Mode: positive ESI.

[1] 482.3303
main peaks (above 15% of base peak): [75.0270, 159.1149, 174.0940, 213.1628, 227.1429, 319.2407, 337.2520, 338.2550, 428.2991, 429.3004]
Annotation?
Composition C27H48NO4S+; not identified further. Retention time: 6.0 min.
Annotated peaks: 174.0940 C8H16NOS+; 213.1628 C16H21+; 227.1429 C16H19O+; 319.2407 C24H31+ loss of C3H17NO4S; 337.2520 C24H33O+ loss of C3H15NO3S

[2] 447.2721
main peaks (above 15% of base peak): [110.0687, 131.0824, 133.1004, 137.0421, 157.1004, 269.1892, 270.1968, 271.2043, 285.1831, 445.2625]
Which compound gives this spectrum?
Tentative composition C24H40NaO6+. This scan alone may not settle the call. Retention time: 5.2 min.

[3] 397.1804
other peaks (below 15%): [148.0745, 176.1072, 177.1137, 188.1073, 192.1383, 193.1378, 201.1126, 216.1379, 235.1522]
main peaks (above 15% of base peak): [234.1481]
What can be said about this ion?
Tentative composition C19H29N2O5S+. Retention time: 4.3 min.
Annotated peaks: 148.0745 C9H10NO+; 176.1072 C11H14NO+; 192.1383 C12H18NO+; 216.1379 C14H18NO+ loss of C5H11NO4S; 234.1481 C14H20NO2+ loss of C5H9NO3S

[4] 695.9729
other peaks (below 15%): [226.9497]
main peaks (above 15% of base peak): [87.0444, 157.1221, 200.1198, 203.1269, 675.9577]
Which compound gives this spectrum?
Small ions: 157.1221 C9H17O2+, 87.0444 C4H7O2+. No formula scored well. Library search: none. Retention time: 9.8 min.

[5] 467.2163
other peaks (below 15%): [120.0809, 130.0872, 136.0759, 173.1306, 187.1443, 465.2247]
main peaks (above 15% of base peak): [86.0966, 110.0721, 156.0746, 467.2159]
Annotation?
Small ions: 136.0759 C8H10NO+, 120.0809 C8H10N+, 86.0966 C5H12N+. Possible markers: 136.0759 (tyrosine immonium), 120.0809 (phenylalanine immonium), 86.0966 (leucine or isoleucine immonium). No formula scored well. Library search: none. Retention time: 4.4 min.

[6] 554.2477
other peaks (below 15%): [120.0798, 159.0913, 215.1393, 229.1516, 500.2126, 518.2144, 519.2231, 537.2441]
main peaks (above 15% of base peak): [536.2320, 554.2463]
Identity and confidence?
Neutral losses: 3 H2O to 500.2126. Small ions: 159.0913 C10H11N2+, 120.0798 C8H10N+. Possible markers: 159.0913 (tryptophan immonium), 120.0798 (phenylalanine immonium). No formula scored well. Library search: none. Retention time: 4.7 min.

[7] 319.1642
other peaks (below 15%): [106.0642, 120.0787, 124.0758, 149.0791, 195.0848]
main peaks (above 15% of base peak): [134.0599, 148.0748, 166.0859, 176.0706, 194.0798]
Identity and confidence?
C17H23N2O4+; most likely C17H22N2O4 as [M+H]+. No structure assigned. Retention time: 4.5 min.
Annotated peaks: 106.0642 C7H8N+; 124.0758 C7H10NO+ loss of C10H13NO3; 134.0599 C8H8NO+ loss of C9H15NO3; 148.0748 C9H10NO+ loss of C8H13NO3; 166.0859 C9H12NO2+ loss of C8H11NO2; 176.0706 C10H10NO2+ loss of C7H13NO2; 194.0798 C10H12NO3+ loss of C7H11NO

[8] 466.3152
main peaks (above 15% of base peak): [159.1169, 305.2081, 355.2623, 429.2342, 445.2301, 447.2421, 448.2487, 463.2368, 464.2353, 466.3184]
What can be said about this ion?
Tentative composition C26H44NO6+. Much of the strong signal is not assigned to this ion. Retention time: 5.6 min.

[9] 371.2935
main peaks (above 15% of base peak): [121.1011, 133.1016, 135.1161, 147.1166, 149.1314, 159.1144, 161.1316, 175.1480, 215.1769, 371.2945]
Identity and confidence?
Likely Methyl Deoxycholate, COC(=O)CCC(C)C1CCC2C3CCC4CC(O)CCC4(C)C3CC(O)C12C or a close isomer (C25H42O4, [M+H-2H2O]+). Retention time: 7.4 min.
Annotated peaks: 121.1011 C9H13+; 135.1161 C10H15+; 147.1166 C11H15+; 149.1314 C11H17+; 161.1316 C12H17+; 175.1480 C13H19+ loss of C12H20O2; 371.2945 precursor
Chance of each structure: Methyl Deoxycholate, COC(=O)CCC(C)C1CCC2C3CCC4CC(O)CCC4(C)C3CC(O)C12C as [M+H-2H2O]+ 0.38; COC(=O)CCC(C)C1CCC2C3C(O)CC4CC(O)CCC4(C)C3CCC12C as [M+H-2H2O]+ 0.06; COC(=O)CCC(C)C1CCC2C3CCC4C=CCCC4(C)C3CC(O)C12C as [M+H-H2O]+ 0.05; COC(=O)CCC(C)C1CCC2C3CCC4CC(O)CCC4(C)C3C(O)CC12C as [M+H-2H2O]+ 0.05; CC(CCC(=O)O)C1(C)CCC2C3C(O)CC4CC(O)CCC4(C)C3CCC21C as [M+H-2H2O]+ 0.03; none of these 0.43

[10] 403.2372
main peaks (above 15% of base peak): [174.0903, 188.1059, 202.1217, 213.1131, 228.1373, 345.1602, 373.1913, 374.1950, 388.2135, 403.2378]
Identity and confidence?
Tentative formulas, best first: C26H31N2O2+, score 0.69. If right, neutral C26H30N2O2, [M+H]+. Assuming C26H31N2O2+: assigned ions: 373.1913 C24H25N2O2+, 345.1602 C22H21N2O2+, 228.1373 C15H18NO+, 202.1217 C13H16NO+, 188.1059 C12H14NO+, 174.0903 C11H12NO+. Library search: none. Retention time: 8.1 min.

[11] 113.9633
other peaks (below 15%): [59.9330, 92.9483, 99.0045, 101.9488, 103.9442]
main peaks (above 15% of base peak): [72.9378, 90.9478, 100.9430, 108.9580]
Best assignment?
Likely inorganic or metal-containing ion. Retention time: 12.3 min.

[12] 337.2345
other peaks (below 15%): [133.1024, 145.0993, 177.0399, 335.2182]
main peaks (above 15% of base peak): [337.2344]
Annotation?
Tentative composition C18H34NaO4+. Retention time: 6.1 min.

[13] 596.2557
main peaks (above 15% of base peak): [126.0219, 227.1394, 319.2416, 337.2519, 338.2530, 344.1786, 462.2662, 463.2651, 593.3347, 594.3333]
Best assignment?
[M+H]+ of C26H45NO10S2; a weak lead is 3-Sulfocholyltaurine, CC(CCC(=O)NCCS(=O)(=O)O)C1CCC2C3C(O)CC4CC(OS(=O)(=O)O)CCC4(C)C3CC(O)C12C or something close to it. Retention time: 5.0 min.
Annotated peaks: 126.0219 C2H8NO3S+; 319.2416 C24H31+; 337.2519 C24H33O+
Chance of each structure for C26H45NO10S2 [M+H]+: 3-Sulfocholyltaurine, CC(CCC(=O)NCCS(=O)(=O)O)C1CCC2C3C(O)CC4CC(OS(=O)(=O)O)CCC4(C)C3CC(O)C12C 0.42; CC(CCC(=O)NCCS(=O)(=O)O)C1CCC2C3C(OS(=O)(=O)O)CC4CC(O)CCC4(C)C3CC(O)C12C 0.06; none of these 0.52

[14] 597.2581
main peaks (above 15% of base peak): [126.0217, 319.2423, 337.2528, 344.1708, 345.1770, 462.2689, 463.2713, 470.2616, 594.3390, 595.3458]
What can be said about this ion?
Tentative composition C26H46NO10S2+. The selected precursor is its M+1 isotope peak. Retention time: 4.8 min.

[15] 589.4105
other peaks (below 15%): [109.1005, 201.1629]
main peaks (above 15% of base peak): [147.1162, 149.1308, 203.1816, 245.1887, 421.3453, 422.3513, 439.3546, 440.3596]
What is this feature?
C35H57O7+; most likely C35H56O7 as [M+H]+. No structure assigned. Retention time: 6.0 min.
Annotated peaks: 109.1005 C8H13+; 147.1162 C11H15+; 149.1308 C11H17+; 201.1629 C15H21+; 245.1887 C17H25O+; 421.3453 C30H45O+ loss of C5H12O6; 439.3546 C30H47O2+ loss of C5H10O5

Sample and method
Organism: Mus musculus
Instrument: maXis
Study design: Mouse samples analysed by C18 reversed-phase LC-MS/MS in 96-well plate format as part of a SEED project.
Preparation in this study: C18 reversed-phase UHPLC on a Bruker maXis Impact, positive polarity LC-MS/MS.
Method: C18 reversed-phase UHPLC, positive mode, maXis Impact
Data set: SEED - select analysis files
Tags: SEED
